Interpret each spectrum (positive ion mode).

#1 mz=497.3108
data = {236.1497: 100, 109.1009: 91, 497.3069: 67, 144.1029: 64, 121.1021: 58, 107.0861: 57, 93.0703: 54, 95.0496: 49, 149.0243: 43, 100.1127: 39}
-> The ion is C27H45O8+. Estimated probability 0.92. Retention 16.5 min.
Peaks:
  m/z 497.3069 C27H45O8+ precursor
  m/z 121.1021 C9H13+
  m/z 109.1009 C8H13+
  m/z 107.0861 C8H11+
  m/z 95.0496 C6H7O+
  m/z 93.0703 C7H9+

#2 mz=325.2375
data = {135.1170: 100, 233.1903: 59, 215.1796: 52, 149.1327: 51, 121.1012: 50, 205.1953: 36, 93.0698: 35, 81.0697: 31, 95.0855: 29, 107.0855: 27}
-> Likely the lipid MG 16:3 (C19H32O4, [M+H]+). Estimated probability 0.88. Retention 16.5 min.
Peaks:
  m/z 233.1903 C16H25O+ (C3H8O3 lost)
  m/z 215.1796 C16H23+ (C3H10O4 lost)
  m/z 205.1953 C15H25+ (C4H8O4 lost)
  m/z 149.1327 C11H17+ (C8H16O4 lost)
  m/z 135.1170 C10H15+ (C9H18O4 lost)
  m/z 121.1012 C9H13+
  m/z 107.0855 C8H11+
  m/z 95.0855 C7H11+
  m/z 93.0698 C7H9+
  m/z 81.0697 C6H9+

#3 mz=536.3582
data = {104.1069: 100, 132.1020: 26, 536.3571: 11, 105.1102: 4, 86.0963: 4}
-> Ranked ion formulas (unconfirmed): C30H50NO7+ 0.89. If right, neutral C30H49NO7, [M+H]+. Under C30H50NO7+: peaks explained: 132.1020 C6H14NO2+, 104.1069 C5H14NO+. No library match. Retention 16.6 min.

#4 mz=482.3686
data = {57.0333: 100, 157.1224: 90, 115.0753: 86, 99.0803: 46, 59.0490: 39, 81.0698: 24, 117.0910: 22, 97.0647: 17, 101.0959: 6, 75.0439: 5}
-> C24H52NO8+; most likely C24H48O8 as [M+NH4]+. No structure assigned. Class: Organooxygen compounds. Estimated probability 0.89. Retention 16.6 min.
Chance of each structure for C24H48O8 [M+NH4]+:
  0.22 C=CCOCC(C)OCC(C)OCC(C)OCC(C)OCC(C)OCC(C)OCC(C)O (in silico)
  0.78 not listed
Peaks:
  m/z 157.1224 C9H17O2+
  m/z 117.0910 C6H13O2+
  m/z 115.0753 C6H11O2+
  m/z 101.0959 C6H13O+
  m/z 99.0803 C6H11O+
  m/z 97.0647 C6H9O+
  m/z 81.0698 C6H9+
  m/z 75.0439 C3H7O2+
  m/z 59.0490 C3H7O+
  m/z 57.0333 C3H5O+

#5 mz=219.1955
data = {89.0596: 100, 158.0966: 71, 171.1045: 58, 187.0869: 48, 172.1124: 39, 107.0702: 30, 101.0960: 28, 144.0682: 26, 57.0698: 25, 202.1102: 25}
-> Ion formula probably C12H27O3+. Retention 16.9 min.

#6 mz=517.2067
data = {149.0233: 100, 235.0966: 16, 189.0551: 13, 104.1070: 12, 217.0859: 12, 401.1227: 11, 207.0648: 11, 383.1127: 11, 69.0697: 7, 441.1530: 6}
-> C27H33O10+; most likely C27H32O10 as [M+H]+. No structure assigned. Estimated probability 0.72. Retention 16.9 min.
Peaks:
  m/z 441.1530 C24H25O8+ (C3H8O2 lost)
  m/z 401.1227 C21H21O8+ (C6H12O2 lost)
  m/z 383.1127 C21H19O7+ (C6H14O3 lost)
  m/z 235.0966 C13H15O4+
  m/z 217.0859 C13H13O3+
  m/z 207.0648 C11H11O4+
  m/z 189.0551 C11H9O3+
  m/z 149.0233 C8H5O3+
  m/z 69.0697 C5H9+

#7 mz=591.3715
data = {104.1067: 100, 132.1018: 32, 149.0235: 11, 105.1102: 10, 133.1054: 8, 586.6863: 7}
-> Ion formula probably C28H56NaO11+. This ion alone may not settle the call. Retention 16.9 min.

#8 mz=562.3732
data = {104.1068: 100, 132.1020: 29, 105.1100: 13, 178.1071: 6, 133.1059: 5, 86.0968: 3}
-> Likely LDGCC 22:6, CCC=CCC=CCC=CCC=CCC=CCC=CCCC(=O)OCC(O)COC(OCC[N+](C)(C)C)C(=O)[O-] or a close isomer (C32H51NO7, [M+H]+). Estimated probability 0.80. Retention 17.0 min.
Chance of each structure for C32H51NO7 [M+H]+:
  0.80 LDGCC 22:6, CCC=CCC=CCC=CCC=CCC=CCC=CCCC(=O)OCC(O)COC(OCC[N+](C)(C)C)C(=O)[O-]
  0.20 not listed
Peaks:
  m/z 178.1071 C7H16NO4+
  m/z 132.1020 C6H14NO2+
  m/z 104.1068 C5H14NO+

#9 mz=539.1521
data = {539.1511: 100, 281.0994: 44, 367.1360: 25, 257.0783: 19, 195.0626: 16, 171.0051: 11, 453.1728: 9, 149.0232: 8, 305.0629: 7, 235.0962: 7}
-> C26H28NaO11+; most likely C26H28O11 as [M+Na]+. No structure assigned. Estimated probability 0.85. Retention 17.1 min.
Chance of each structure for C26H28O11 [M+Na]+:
  0.10 O=C1OCCOCCOCCOC(=O)c2ccccc2C(=O)OCCOCCOC(=O)c2ccccc21 (in silico)
  0.90 not listed
Peaks:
  m/z 539.1511 C26H28NaO11+ precursor
  m/z 305.0629 C13H14NaO7+
  m/z 281.0994 C12H18NaO6+
  m/z 257.0783 C13H14NaO4+
  m/z 235.0962 C13H15O4+
  m/z 195.0626 C8H12NaO4+
  m/z 149.0232 C8H5O3+

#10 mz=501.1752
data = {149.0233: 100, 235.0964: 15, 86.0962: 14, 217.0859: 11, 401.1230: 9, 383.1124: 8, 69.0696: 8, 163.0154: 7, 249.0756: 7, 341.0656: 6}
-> Small ions: 86.0962 C5H12N+, 69.0696 C5H9+. No confident formula. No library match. Retention 17.1 min.

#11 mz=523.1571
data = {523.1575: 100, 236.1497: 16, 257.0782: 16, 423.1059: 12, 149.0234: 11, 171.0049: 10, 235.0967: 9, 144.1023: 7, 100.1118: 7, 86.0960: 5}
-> Small ions: 144.1023 C7H14NO2+, 100.1118 C6H14N+, 86.0960 C5H12N+. Possible markers: 86.0960 (leucine or isoleucine immonium). No confident formula. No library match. Retention 17.1 min.

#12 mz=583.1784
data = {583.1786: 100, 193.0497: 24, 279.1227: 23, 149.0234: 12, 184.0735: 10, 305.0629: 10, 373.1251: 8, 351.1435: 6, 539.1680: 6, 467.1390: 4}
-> No confident formula. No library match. Retention 17.1 min.

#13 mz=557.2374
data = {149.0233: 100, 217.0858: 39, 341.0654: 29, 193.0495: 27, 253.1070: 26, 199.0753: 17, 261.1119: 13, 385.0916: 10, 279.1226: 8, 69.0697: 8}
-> Ion formula probably C30H37O10+. Estimated probability 0.57. Retention 17.2 min.
Peaks:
  m/z 385.0916 C20H17O8+ (C10H20O2 lost)
  m/z 341.0654 C18H13O7+
  m/z 279.1226 C15H19O5+
  m/z 261.1119 C15H17O4+
  m/z 253.1070 C13H17O5+
  m/z 217.0858 C13H13O3+
  m/z 199.0753 C13H11O2+
  m/z 193.0495 C10H9O4+
  m/z 149.0233 C8H5O3+
  m/z 69.0697 C5H9+

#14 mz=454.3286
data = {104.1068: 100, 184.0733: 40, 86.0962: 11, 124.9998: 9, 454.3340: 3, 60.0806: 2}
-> Likely the lipid LPC O-14:0 (C22H48NO6P, [M+H]+). Estimated probability 0.80. Retention 17.2 min.
Peaks:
  m/z 454.3340 C22H49NO6P+ precursor
  m/z 184.0733 C5H15NO4P+
  m/z 124.9998 C2H6O4P+
  m/z 104.1068 C5H14NO+
  m/z 86.0962 C5H12N+

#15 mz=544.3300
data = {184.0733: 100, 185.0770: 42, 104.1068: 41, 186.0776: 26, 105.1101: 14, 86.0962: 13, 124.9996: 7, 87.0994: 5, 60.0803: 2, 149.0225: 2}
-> Small ions: 104.1068 C5H14NO+, 86.0962 C5H12N+. Possible markers: 104.1068 (choline). No confident formula. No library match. Retention 17.2 min.

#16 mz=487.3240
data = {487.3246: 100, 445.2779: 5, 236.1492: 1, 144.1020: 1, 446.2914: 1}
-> The ion is C24H48NaO8+. A better scan would help confirm this. Estimated probability 0.97. Retention 17.3 min.
Chance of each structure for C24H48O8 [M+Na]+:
  0.07 CCCCCCCCC(=O)OCCOCCOCCOCCOCCOCCOC(C)C
  0.04 C=CCOCCOCCOCCOCCOCCOCCOCCOCCCCCCC
  0.03 C=CCOCC(C)OCC(C)OCC(C)OCC(C)OCC(C)OCC(C)OCC(C)O (in silico)
  0.86 not listed
Peaks:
  m/z 487.3246 C24H48NaO8+ precursor
  m/z 445.2779 C21H42NaO8+ (C3H6 lost)

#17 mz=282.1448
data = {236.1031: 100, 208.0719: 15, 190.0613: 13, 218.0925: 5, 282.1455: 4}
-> Tentatively CCOC(=O)C(=CNc1cc(C)nn1C)C(=O)OCC (C13H19N3O4, [M+H]+). Estimated probability 0.52. Retention 17.3 min.
Chance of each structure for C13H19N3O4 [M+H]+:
  0.52 CCOC(=O)C(=CNc1cc(C)nn1C)C(=O)OCC
  0.06 CCOC(=O)C(=CNc1ccnn1CC)C(=O)OCC
  0.05 CCOC(=O)Nc1cc(NC(=O)OCC)c(C)nc1C
  0.37 not listed
Peaks:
  m/z 282.1455 C13H20N3O4+ precursor
  m/z 236.1031 C11H14N3O3+ (C2H6O lost)
  m/z 218.0925 C11H12N3O2+ (C2H8O2 lost)
  m/z 208.0719 C9H10N3O3+ (C4H10O lost)

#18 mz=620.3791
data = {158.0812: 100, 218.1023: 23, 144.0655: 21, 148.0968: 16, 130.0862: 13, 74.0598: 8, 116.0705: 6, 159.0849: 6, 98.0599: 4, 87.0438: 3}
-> Ranked ion formulas (unconfirmed): C34H54NO9+ 0.74. Under C34H54NO9+: fragment formulas: 218.1023 C9H16NO5+, 158.0812 C7H12NO3+. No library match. Retention 17.4 min.

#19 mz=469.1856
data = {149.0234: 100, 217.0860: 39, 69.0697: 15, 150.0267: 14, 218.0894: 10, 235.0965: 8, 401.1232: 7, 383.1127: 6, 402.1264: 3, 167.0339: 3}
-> Ion formula probably C26H29O8+. Estimated probability 0.58. Retention 17.4 min.
Peaks:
  m/z 401.1232 C21H21O8+ (C5H8 lost)
  m/z 383.1127 C21H19O7+ (C5H10O lost)
  m/z 235.0965 C13H15O4+
  m/z 217.0860 C13H13O3+
  m/z 149.0234 C8H5O3+
  m/z 69.0697 C5H9+

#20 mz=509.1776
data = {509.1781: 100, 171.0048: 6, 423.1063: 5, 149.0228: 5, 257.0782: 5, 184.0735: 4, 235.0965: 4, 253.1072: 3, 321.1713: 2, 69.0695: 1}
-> Small ions: 149.0228 C8H5O3+, 69.0695 C5H9+. Possible markers: 149.0228 (phthalate). No confident formula. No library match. Retention 17.4 min.

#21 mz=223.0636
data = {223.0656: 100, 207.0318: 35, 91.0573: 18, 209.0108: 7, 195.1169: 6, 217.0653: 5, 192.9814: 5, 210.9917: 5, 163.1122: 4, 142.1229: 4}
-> No confident formula. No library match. Retention 17.4 min.

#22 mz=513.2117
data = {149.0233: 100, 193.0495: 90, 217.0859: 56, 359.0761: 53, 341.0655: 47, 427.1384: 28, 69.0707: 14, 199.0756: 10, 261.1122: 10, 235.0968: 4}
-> Ion formula probably C28H33O9+. Estimated probability 0.56. Retention 17.5 min.
Peaks:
  m/z 427.1384 C23H23O8+ (C5H10O lost)
  m/z 359.0761 C18H15O8+ (C10H18O lost)
  m/z 341.0655 C18H13O7+ (C10H20O2 lost)
  m/z 261.1122 C15H17O4+
  m/z 217.0859 C13H13O3+
  m/z 199.0756 C13H11O2+
  m/z 193.0495 C10H9O4+
  m/z 149.0233 C8H5O3+
  m/z 69.0707 C5H9+

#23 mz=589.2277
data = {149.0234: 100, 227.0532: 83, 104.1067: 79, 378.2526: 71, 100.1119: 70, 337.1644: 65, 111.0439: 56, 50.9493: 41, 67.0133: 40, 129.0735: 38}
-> Ion formula probably C30H37O12+. A better scan would help confirm this. Retention 17.5 min.

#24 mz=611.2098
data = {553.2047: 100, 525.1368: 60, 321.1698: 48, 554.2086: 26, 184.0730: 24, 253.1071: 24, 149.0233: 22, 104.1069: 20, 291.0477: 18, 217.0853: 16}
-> C30H36NaO12+; most likely C30H36O12 as [M+Na]+. No structure assigned. Estimated probability 0.89. Retention 17.5 min.
Peaks:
  m/z 553.2047 C28H34NaO10+ (C2H2O2 lost)
  m/z 525.1368 C25H26NaO11+ (C5H10O lost)
  m/z 321.1698 C18H25O5+
  m/z 291.0477 C12H12NaO7+
  m/z 253.1071 C13H17O5+
  m/z 217.0853 C13H13O3+
  m/z 184.0730 C9H12O4+•
  m/z 149.0233 C8H5O3+

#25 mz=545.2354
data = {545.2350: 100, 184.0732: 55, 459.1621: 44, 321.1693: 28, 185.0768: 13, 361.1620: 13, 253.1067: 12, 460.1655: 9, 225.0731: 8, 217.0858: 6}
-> Ranked ion formulas (unconfirmed): C25H41N2O7S2+ 0.16. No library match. Retention 17.5 min.

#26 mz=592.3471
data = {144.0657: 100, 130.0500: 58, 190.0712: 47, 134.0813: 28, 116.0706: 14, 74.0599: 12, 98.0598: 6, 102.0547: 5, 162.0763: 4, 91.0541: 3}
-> Small ions: 144.0657 C6H10NO3+, 134.0813 C5H12NO3+, 130.0500 C5H8NO3+, 116.0706 C5H10NO2+, 98.0598 C5H8NO+, 74.0599 C3H8NO+. Ranked ion formulas (unconfirmed): C32H50NO9+ 0.46. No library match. Retention 17.5 min.

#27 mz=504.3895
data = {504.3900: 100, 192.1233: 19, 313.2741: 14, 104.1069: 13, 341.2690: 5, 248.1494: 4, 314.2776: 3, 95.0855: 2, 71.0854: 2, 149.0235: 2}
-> Ranked ion formulas (unconfirmed): C27H54NO7+ 0.81. Under C27H54NO7+: assigned ions: 341.2690 C20H37O4+, 313.2741 C19H37O3+, 248.1494 C11H22NO5+, 192.1233 C8H18NO4+, 149.0235 C8H5O3+, 95.0855 C7H11+, 71.0854 C5H11+. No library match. Retention 17.5 min.

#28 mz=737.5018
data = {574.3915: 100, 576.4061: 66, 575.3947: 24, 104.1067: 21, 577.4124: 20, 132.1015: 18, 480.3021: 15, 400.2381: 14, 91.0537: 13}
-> Ion formula probably C36H74NaO13+. This ion alone may not settle the call. Retention 17.6 min.

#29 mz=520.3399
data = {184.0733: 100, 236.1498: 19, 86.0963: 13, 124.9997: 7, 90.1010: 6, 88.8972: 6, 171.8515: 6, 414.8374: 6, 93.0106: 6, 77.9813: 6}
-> Likely the lipid LPC 18:2 (C26H50NO7P, [M+H]+). Estimated probability 0.77. Retention 17.6 min.
Peaks:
  m/z 184.0733 C5H15NO4P+
  m/z 124.9997 C2H6O4P+
  m/z 86.0963 C5H12N+

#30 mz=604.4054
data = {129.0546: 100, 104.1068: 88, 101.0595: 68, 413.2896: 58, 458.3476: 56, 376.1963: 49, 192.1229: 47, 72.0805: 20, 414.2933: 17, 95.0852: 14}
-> Precursor loses C6H10O4 to 458.3476. Ranked ion formulas (unconfirmed): C31H58NO10+ 0.70. Under C31H58NO10+: peaks explained: 458.3476 C25H48NO6+, 413.2896 C23H41O6+, 376.1963 C17H30NO8+, 192.1229 C8H18NO4+, 129.0546 C6H9O3+, 101.0595 C5H9O2+, 95.0852 C7H11+. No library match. Retention 17.7 min.

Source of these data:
Source given for the study: environmental samples
Acquired on: Q Exactive
Preparation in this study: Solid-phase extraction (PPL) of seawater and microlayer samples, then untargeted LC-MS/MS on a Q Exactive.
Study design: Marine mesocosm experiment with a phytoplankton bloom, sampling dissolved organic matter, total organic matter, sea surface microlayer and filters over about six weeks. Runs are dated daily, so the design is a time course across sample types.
Material: total organic matter
Setting: seaspray mesocosm
Extract: solid-phase extraction (PPL)
Dataset: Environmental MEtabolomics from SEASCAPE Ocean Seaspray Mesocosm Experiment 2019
